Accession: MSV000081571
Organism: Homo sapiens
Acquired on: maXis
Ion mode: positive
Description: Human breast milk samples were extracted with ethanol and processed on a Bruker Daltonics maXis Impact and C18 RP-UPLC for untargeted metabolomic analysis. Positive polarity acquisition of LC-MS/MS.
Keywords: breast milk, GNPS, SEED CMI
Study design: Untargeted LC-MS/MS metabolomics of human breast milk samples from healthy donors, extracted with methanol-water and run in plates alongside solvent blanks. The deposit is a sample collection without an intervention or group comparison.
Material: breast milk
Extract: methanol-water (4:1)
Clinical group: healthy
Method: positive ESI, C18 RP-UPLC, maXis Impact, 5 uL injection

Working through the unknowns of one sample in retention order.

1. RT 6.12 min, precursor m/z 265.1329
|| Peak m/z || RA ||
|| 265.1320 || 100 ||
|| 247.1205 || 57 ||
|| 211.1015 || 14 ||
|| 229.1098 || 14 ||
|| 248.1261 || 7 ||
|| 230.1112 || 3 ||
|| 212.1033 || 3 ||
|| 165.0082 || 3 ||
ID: Ion formula probably C17H17N2O+. This scan alone may not settle the call.

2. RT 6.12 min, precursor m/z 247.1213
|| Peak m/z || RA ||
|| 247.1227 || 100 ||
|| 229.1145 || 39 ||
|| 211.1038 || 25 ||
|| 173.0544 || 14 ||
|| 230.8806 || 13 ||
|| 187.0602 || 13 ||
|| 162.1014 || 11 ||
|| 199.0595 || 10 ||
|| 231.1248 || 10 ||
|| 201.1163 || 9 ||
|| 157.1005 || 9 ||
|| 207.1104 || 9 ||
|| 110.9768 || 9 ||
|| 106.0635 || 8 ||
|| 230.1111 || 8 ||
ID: Mass differences fit CH2O2 to 201.1163. Small ions: 157.1005 C12H13+. Formula: undetermined. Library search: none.

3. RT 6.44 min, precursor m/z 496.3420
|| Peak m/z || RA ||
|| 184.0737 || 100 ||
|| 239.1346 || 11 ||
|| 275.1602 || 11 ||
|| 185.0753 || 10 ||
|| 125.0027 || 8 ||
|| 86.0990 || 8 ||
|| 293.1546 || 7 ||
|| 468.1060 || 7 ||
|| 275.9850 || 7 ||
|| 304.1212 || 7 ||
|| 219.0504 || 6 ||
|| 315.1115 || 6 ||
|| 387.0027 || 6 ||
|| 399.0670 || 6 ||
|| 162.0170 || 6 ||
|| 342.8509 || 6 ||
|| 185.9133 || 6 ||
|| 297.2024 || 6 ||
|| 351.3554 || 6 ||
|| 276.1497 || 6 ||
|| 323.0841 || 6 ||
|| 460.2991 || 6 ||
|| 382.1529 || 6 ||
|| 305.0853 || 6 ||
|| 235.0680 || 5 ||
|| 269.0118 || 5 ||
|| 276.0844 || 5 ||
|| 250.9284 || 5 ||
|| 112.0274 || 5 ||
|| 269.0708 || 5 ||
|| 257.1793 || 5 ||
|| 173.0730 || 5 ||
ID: Ion formula probably C24H51NO7P+. Confidence 0.80.
Fragment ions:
- 184.0737 C5H15NO4P+
- 162.0170 CH9NO6P+

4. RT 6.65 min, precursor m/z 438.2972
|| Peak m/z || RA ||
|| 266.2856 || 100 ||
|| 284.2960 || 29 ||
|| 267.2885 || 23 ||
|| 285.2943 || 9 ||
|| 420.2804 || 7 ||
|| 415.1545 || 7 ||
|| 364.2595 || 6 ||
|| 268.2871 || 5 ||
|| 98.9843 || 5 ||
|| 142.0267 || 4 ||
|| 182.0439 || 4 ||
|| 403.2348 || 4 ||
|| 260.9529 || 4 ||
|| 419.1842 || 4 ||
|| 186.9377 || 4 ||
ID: Probably LPE O-16:1, C21H44NO6P, as [M+H]+. This scan alone may not settle the call. Confidence 0.71.
Fragment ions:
- 364.2595 C18H39NO4P+ loss of C3H6O2
- 284.2960 C18H38NO+ loss of C3H7O5P
- 266.2856 C18H36N+ loss of C3H9O6P
- 142.0267 C2H9NO4P+
- 98.9843 H4O4P+

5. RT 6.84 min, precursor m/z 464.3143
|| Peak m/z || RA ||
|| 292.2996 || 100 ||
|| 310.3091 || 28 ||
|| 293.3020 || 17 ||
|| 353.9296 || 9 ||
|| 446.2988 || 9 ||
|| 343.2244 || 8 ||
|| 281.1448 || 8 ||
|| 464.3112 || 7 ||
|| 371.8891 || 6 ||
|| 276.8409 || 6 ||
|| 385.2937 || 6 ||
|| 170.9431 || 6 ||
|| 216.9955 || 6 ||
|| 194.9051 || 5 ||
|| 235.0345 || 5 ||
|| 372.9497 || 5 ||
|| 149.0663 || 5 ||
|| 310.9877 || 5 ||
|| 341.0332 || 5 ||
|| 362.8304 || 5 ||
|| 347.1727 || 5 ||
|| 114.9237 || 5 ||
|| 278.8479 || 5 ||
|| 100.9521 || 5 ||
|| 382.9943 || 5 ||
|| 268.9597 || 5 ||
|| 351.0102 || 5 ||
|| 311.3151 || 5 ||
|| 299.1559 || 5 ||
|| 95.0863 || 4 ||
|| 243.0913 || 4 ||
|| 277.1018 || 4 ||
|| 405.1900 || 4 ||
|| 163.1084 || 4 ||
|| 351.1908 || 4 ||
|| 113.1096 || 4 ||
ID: A weak lead: LPE O-18:2, C23H46NO6P, [M+H]+. Confidence 0.56.
Fragment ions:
- 464.3112 C23H47NO6P+ (precursor)
- 343.2244 C15H36O6P+ loss of C8H11N
- 310.3091 C20H40NO+ loss of C3H7O5P
- 292.2996 C20H38N+ loss of C3H9O6P
- 95.0863 C7H11+

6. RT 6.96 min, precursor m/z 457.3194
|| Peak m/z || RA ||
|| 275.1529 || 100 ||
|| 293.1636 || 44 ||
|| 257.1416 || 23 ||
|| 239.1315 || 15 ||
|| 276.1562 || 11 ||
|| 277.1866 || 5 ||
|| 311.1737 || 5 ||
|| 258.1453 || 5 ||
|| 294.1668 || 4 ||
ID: Ranked ion formulas (unconfirmed): C24H46N2O4P+ (67% of fragment height). The first would be C24H45N2O4P as [M+H]+. If C24H46N2O4P+: fragments: 293.1636 C12H26N2O4P+, 275.1529 C12H24N2O3P+. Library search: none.

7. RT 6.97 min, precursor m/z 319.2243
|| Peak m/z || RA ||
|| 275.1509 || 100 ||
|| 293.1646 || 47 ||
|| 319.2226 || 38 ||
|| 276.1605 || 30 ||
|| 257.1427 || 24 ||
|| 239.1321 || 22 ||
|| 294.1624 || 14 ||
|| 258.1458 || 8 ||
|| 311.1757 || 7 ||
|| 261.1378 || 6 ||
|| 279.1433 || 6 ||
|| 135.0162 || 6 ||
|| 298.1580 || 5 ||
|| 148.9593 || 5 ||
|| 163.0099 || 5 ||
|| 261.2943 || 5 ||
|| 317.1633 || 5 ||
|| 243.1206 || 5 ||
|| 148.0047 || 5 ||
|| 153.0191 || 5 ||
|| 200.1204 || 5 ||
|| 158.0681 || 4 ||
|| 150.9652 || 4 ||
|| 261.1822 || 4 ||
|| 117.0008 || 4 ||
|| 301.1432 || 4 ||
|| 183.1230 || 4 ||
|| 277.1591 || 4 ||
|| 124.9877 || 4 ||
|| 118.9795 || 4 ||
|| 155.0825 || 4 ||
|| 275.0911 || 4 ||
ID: Ion formula C18H32NaO3+; adduct and structure open. Another ion of the same compound would help confirm this. Some main peaks are unassigned, so the spectrum may be mixed.

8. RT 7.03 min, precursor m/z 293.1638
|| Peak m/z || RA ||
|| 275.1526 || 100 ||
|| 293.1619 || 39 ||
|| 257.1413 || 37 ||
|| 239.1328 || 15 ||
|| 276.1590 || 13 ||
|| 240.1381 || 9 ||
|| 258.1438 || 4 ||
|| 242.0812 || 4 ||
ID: Mass differences fit H2O to 275.1526, 3 H2O to 239.1328. Formula: undetermined. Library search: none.

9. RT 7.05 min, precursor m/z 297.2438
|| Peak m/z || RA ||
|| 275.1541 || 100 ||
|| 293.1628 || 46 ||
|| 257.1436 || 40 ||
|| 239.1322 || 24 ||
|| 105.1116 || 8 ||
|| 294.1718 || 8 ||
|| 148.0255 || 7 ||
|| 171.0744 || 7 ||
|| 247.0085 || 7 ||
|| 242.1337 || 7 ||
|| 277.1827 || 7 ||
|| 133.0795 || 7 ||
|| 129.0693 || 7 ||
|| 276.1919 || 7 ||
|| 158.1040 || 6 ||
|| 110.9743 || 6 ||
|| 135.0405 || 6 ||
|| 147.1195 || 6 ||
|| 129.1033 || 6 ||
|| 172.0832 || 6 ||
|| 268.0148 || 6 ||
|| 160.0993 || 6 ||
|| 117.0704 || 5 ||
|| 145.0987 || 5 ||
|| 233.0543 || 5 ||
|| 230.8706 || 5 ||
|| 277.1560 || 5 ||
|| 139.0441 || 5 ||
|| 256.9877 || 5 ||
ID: Ion formula probably C18H33O3+. This scan alone may not settle the call. Some main peaks are unassigned, so the spectrum may be mixed.

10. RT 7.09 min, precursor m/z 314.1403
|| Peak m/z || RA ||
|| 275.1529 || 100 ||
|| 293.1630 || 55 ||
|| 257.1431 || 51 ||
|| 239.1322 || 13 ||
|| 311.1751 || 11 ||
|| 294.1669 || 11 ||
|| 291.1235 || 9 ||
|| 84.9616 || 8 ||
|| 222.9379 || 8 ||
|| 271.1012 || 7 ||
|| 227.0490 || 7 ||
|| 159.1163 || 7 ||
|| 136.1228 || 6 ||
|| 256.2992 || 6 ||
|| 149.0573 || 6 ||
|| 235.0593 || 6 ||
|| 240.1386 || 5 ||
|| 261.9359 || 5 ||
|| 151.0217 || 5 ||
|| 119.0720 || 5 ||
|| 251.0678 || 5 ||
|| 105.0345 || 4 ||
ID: Ion formula probably C18H20NO4+. This scan alone may not settle the call. Some main peaks are unassigned, so the spectrum may be mixed.

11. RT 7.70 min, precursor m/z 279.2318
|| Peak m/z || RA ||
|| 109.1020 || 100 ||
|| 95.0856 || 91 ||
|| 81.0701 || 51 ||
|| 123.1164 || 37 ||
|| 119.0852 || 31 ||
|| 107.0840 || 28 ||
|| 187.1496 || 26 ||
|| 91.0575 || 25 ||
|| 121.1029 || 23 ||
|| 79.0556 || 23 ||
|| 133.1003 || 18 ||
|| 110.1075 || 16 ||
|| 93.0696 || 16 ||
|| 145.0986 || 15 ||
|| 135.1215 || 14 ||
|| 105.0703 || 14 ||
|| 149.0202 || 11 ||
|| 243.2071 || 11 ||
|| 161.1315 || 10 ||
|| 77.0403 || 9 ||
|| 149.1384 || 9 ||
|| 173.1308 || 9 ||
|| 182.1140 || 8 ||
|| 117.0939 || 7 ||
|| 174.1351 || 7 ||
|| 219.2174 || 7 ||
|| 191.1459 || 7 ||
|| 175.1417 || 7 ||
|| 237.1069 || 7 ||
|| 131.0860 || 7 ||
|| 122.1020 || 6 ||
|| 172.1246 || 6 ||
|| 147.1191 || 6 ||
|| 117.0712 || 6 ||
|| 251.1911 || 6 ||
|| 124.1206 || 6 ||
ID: Ion formula C18H31O2+; adduct and structure open. This scan alone may not settle the call. Confidence 0.98.
Fragment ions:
- 161.1315 C12H17+ loss of C6H14O2
- 133.1003 C10H13+ loss of C8H18O2
- 131.0860 C10H11+ loss of C8H20O2
- 123.1164 C9H15+ loss of C9H16O2
- 119.0852 C9H11+ loss of C9H20O2
- 109.1020 C8H13+ loss of C10H18O2
- 105.0703 C8H9+ loss of C10H22O2
- 95.0856 C7H11+ loss of C11H20O2
- 93.0696 C7H9+ loss of C11H22O2
- 81.0701 C6H9+ loss of C12H22O2

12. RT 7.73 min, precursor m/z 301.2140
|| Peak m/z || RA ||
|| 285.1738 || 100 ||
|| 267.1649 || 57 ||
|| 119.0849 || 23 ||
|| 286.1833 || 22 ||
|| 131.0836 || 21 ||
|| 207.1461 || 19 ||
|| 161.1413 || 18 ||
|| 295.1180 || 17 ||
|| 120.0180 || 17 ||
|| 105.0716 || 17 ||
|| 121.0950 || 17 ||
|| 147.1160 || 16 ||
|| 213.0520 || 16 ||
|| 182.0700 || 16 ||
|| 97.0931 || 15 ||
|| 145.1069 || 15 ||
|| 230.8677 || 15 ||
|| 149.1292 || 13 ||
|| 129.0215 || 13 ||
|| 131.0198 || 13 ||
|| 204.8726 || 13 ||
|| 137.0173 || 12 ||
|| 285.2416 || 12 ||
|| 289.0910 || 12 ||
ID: Ion formula probably C18H30NaO2+. This scan alone may not settle the call. Some main peaks are unassigned, so the spectrum may be mixed.

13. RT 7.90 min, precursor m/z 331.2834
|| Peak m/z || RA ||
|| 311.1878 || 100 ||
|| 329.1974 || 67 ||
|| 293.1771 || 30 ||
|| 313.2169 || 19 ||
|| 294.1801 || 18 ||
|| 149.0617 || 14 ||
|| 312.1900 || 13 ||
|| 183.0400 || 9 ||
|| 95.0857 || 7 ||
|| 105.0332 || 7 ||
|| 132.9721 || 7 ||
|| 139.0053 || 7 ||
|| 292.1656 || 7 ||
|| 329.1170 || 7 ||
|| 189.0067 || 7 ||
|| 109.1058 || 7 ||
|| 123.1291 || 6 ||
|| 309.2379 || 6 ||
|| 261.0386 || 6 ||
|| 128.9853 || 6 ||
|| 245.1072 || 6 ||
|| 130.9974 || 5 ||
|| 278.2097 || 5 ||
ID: Ion formula C19H39O4+; adduct and structure open. This scan alone may not settle the call. Some main peaks are unassigned, so the spectrum may be mixed.

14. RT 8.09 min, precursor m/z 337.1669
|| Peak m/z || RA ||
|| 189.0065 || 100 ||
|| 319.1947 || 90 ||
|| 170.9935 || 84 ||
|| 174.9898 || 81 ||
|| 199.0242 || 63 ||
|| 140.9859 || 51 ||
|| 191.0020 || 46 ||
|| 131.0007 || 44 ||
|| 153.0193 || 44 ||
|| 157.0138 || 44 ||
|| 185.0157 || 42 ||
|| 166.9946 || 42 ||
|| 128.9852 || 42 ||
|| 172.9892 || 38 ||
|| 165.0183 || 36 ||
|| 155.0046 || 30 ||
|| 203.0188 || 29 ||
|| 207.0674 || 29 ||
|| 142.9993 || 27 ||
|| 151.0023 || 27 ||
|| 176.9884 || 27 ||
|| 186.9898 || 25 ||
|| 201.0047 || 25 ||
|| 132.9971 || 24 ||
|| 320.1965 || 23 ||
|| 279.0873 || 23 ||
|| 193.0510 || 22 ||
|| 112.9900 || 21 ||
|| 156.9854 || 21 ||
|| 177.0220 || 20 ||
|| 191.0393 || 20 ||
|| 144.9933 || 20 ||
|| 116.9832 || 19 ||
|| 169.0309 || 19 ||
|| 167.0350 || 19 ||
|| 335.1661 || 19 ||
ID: Likely metal adduct ion. This scan alone may not settle the call. Confidence 0.70.

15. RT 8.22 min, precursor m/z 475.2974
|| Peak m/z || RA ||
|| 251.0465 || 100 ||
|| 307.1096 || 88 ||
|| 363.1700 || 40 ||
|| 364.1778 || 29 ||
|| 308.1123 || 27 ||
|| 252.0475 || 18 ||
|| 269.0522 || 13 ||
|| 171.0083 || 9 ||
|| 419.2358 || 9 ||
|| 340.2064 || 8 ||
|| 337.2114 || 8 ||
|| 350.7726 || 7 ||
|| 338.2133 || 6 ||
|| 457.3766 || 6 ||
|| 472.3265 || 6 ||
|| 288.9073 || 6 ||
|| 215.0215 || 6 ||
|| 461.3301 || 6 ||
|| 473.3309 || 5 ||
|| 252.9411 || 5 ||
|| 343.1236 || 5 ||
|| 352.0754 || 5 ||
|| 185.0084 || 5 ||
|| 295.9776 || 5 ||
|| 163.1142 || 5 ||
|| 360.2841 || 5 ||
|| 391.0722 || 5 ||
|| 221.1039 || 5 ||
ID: [M+H]+ of C28H43O4P; best candidate, uncertain: bis(2,4-ditert-butylphenyl) hydrogen phosphate, CC(C)(C)c1ccc(OP(=O)(O)Oc2ccc(C(C)(C)C)cc2C(C)(C)C)c(C(C)(C)C)c1. Likely class: Organic phosphoric acids and derivatives. This scan alone may not settle the call. Confidence 0.54.
Structure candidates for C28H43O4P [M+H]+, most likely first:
- 54% bis(2,4-ditert-butylphenyl) hydrogen phosphate, CC(C)(C)c1ccc(OP(=O)(O)Oc2ccc(C(C)(C)C)cc2C(C)(C)C)c(C(C)(C)C)c1
- 46% something else
Fragment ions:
- 419.2358 C24H36O4P+ loss of C4H8
- 364.1778 C20H29O4P+•
- 363.1700 C20H28O4P+ loss of C8H16
- 307.1096 C16H20O4P+ loss of C12H24
- 251.0465 C12H12O4P+

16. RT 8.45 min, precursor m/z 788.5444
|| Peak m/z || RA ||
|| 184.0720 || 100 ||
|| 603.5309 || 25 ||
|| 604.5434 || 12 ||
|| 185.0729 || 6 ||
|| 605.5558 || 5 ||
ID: Ion C42H79NO10P+, likely [M+H]+ of C42H78NO10P; structure open. Likely class: Glycerophospholipids. This scan alone may not settle the call. Confidence 0.91.
Fragment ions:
- 604.5434 C35H75NO4P+ loss of C7H4O6
- 184.0720 C9H12O4+•
